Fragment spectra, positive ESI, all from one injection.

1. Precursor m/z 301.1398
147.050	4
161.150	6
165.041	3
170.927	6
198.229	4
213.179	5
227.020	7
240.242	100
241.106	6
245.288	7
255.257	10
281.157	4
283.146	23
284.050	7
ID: Composition C16H22NaO4+; not identified further. Another ion of the same compound would help confirm this. It comes off at 738 s.

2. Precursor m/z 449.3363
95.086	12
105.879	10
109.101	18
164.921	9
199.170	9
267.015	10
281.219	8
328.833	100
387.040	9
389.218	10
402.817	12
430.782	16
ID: Tentative composition C26H45N2O4+. A better scan would help confirm this. It comes off at 743 s.

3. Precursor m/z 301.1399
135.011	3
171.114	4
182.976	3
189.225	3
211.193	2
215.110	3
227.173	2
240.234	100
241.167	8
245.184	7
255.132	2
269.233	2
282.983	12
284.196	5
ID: Tentative composition C16H22NaO4+. A better scan would help confirm this. It comes off at 746 s.

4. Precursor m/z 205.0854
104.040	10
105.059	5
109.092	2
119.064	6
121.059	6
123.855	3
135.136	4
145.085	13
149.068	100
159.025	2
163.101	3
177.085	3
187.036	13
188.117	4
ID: Tentative composition C12H13O3+. A better scan would help confirm this. Much of the strong signal is not assigned to this ion. It comes off at 747 s.

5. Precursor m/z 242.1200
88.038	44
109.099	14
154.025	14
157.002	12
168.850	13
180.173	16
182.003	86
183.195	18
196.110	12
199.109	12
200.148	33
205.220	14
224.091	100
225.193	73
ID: Tentative composition C12H20NO2S+. A better scan would help confirm this. Much of the strong signal is not assigned to this ion. It comes off at 752 s.

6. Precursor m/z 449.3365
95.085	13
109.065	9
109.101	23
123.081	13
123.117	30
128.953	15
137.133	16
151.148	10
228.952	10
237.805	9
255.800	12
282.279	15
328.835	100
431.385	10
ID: Tentative composition C26H45N2O4+. A better scan would help confirm this. It comes off at 753 s.

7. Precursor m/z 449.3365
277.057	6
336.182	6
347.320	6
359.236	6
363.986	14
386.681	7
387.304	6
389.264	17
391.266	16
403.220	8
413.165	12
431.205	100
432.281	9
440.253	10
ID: Tentative composition C26H45N2O4+. A better scan would help confirm this. Much of the strong signal is not assigned to this ion. It comes off at 754 s.

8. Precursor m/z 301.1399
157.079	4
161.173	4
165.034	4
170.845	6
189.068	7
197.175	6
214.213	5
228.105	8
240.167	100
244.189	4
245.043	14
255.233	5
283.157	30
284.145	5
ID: Tentative composition C16H22NaO4+. A better scan would help confirm this. It comes off at 756 s.

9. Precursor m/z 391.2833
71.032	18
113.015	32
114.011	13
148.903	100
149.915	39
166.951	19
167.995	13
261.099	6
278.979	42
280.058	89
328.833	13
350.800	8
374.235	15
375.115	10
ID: Tentative composition C24H39O4+. A better scan would help confirm this. Much of the strong signal is not assigned to this ion. It comes off at 760 s.

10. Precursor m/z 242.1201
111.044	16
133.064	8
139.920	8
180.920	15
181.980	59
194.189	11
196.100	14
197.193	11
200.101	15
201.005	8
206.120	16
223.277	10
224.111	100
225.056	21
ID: Tentative composition C12H20NO2S+. A better scan would help confirm this. It comes off at 762 s.

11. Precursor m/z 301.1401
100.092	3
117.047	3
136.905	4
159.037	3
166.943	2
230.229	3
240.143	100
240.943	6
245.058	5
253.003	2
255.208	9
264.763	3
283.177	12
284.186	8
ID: Composition C16H22NaO4+; not identified further. Another ion of the same compound would help confirm this. It comes off at 764 s.

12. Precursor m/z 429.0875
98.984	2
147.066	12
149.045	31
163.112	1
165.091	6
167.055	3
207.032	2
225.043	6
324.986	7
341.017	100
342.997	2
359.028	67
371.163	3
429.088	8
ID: Likely siloxane background ion. It comes off at 766 s.

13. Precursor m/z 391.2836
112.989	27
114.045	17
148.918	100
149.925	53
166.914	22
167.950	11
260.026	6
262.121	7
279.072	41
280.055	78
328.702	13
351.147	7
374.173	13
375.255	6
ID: Tentative composition C24H39O4+. A better scan would help confirm this. Much of the strong signal is not assigned to this ion. It comes off at 779 s.

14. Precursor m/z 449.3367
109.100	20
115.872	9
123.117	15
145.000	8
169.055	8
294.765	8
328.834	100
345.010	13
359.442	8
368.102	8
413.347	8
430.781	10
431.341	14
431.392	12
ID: Tentative composition C26H45N2O4+. A better scan would help confirm this. It comes off at 779 s.

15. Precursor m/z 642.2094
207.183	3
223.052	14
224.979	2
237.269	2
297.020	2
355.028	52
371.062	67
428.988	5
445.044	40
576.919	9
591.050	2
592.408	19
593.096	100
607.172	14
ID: Likely siloxane background ion. A better scan would help confirm this. It comes off at 784 s.

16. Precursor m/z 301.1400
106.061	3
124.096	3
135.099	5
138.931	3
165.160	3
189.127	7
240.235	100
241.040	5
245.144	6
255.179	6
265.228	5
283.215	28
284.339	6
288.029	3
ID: Composition C16H22NaO4+; not identified further. Another ion of the same compound would help confirm this. It comes off at 786 s.

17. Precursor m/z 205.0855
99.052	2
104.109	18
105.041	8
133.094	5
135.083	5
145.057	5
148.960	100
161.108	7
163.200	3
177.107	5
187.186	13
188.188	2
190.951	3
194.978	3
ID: Tentative composition C12H13O3+. A better scan would help confirm this. Much of the strong signal is not assigned to this ion. It comes off at 787 s.

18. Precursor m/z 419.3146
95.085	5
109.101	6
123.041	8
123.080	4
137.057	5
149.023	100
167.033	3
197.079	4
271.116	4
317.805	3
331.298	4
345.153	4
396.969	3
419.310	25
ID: Tentatively Diisononyl phthalate, CC(C)CCCCCCOC(=O)c1ccccc1C(=O)OCCCCCCC(C)C or a related isomer (C26H42O4, [M+H]+). Class: Benzene and substituted derivatives. It comes off at 788 s.
Assigned peaks: 95.085 C7H11+; 109.101 C8H13+; 149.023 C8H5O3+; 331.298 C23H39O+ loss of C3H4O3
Structure candidates for C26H42O4 [M+H]+, most likely first: Diisononyl phthalate, CC(C)CCCCCCOC(=O)c1ccccc1C(=O)OCCCCCCC(C)C, p=0.60; Octyl decyl phthalate, CCCCCCCCCCOC(=O)c1ccccc1C(=O)OCCCCCCCC, p=0.03; Dinonyl phthalate, CCCCCCCCCOC(=O)c1ccccc1C(=O)OCCCCCCCCC, p=0.03; none of these, p=0.34

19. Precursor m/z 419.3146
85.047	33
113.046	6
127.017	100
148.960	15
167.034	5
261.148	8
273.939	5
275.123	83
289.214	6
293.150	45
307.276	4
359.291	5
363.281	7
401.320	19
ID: Tentative composition C26H43O4+. Much of the strong signal is not assigned to this ion. It comes off at 789 s.

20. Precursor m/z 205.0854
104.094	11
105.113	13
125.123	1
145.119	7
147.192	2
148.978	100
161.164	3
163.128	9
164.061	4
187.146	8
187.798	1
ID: Tentative composition C12H13O3+. A better scan would help confirm this. Much of the strong signal is not assigned to this ion. It comes off at 797 s.

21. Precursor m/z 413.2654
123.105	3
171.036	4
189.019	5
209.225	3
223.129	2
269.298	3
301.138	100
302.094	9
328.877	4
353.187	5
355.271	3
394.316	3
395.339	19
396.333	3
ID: Tentative composition C24H38NaO4+. It comes off at 801 s.

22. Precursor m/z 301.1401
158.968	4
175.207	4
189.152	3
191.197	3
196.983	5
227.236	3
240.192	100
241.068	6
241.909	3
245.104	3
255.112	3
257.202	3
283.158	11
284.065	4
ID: Composition C16H22NaO4+; not identified further. Another ion of the same compound would help confirm this. It comes off at 805 s.

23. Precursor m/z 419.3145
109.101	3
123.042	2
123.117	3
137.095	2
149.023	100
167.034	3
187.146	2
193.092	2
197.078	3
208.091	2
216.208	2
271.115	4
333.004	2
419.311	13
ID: C26H43O4+; most likely C26H42O4 as [M+H]+. No structure assigned. Class: Benzene and substituted derivatives. It comes off at 807 s.
Assigned peaks: 149.023 C8H5O3+; 419.311 C26H43O4+ precursor
Structure candidates for C26H42O4 [M+H]+, most likely first: Diisononyl phthalate, CC(C)CCCCCCOC(=O)c1ccccc1C(=O)OCCCCCCC(C)C, p=0.09; Dinonyl phthalate, CCCCCCCCCOC(=O)c1ccccc1C(=O)OCCCCCCCCC, p=0.07; Octyl decyl phthalate, CCCCCCCCCCOC(=O)c1ccccc1C(=O)OCCCCCCCC, p=0.06; 1-O-heptyl 2-O-(9-methyldecyl) benzene-1,2-dicarboxylate, CCCCCCCOC(=O)c1ccccc1C(=O)OCCCCCCCCC(C)C, p=0.05; bis(2-ethylheptyl) benzene-1,2-dicarboxylate, CCCCCC(CC)COC(=O)c1ccccc1C(=O)OCC(CC)CCCCC, p=0.05; none of these, p=0.68

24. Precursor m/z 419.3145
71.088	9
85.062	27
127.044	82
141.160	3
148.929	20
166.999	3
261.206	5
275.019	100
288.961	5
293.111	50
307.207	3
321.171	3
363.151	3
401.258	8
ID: Composition C26H43O4+; not identified further. A better scan would help confirm this. Much of the strong signal is not assigned to this ion. It comes off at 809 s.

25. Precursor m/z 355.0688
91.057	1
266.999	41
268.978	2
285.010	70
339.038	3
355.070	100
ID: Likely siloxane background ion. It comes off at 814 s.

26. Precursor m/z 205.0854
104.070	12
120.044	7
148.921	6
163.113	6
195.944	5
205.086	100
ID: Tentative composition C12H13O3+. It comes off at 817 s.

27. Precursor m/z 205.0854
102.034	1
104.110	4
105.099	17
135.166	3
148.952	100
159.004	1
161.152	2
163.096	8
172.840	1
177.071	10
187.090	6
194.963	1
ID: Tentative composition C12H13O3+. A better scan would help confirm this. Much of the strong signal is not assigned to this ion. It comes off at 818 s.

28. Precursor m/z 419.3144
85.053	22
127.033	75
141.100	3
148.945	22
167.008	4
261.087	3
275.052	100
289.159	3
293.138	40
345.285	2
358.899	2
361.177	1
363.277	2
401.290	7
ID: Composition C26H43O4+; not identified further. A better scan would help confirm this. Much of the strong signal is not assigned to this ion. It comes off at 820 s.

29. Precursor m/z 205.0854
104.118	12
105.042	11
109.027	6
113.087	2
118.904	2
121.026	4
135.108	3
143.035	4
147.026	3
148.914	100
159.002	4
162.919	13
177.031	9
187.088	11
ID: Tentative composition C12H13O3+. A better scan would help confirm this. Much of the strong signal is not assigned to this ion. It comes off at 827 s.

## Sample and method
Acquired on: LTQ Velos ETD
Sample: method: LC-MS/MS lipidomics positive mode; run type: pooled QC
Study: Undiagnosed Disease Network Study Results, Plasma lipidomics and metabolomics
